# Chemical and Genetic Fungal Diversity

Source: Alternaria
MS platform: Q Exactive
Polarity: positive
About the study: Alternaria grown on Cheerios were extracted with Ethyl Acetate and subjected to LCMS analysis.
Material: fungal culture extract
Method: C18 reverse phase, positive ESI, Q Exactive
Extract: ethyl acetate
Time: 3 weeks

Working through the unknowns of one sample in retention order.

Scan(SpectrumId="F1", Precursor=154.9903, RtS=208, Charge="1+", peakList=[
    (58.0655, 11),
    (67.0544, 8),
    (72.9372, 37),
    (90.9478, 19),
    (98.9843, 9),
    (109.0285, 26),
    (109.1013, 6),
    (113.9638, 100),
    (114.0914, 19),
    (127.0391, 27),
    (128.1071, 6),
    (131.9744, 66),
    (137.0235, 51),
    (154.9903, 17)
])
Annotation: Likely iron adduct ion: FeC4H7N2O+.

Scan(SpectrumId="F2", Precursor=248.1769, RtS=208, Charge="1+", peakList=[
    (81.0698, 5, "C6H9+"),
    (95.0856, 3),
    (107.0106, 14, "C4HN3O+•"),
    (107.0856, 6, "C8H11+"),
    (109.1013, 3),
    (124.0734, 39),
    (124.0870, 5, "C6H10N3+"),
    (144.0810, 100, "C10H10N+"),
    (145.0841, 3),
    (186.0916, 4),
    (203.1183, 66, "C12H15N2O+ loss of C2H7N"),
    (208.0946, 90),
    (224.9269, 6),
    (231.0645, 7)
])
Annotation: Ion formula probably C14H22N3O+. A better scan would help confirm this.

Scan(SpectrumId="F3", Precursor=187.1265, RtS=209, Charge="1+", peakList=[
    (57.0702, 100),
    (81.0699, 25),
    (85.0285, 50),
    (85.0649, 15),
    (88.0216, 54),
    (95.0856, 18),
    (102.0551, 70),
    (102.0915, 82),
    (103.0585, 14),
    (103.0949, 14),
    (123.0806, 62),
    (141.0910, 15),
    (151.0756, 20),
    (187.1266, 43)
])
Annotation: Ion formula probably C9H19N2S+. This spectrum alone may not be enough to confirm it. Some main peaks are unassigned, so the spectrum may be mixed.
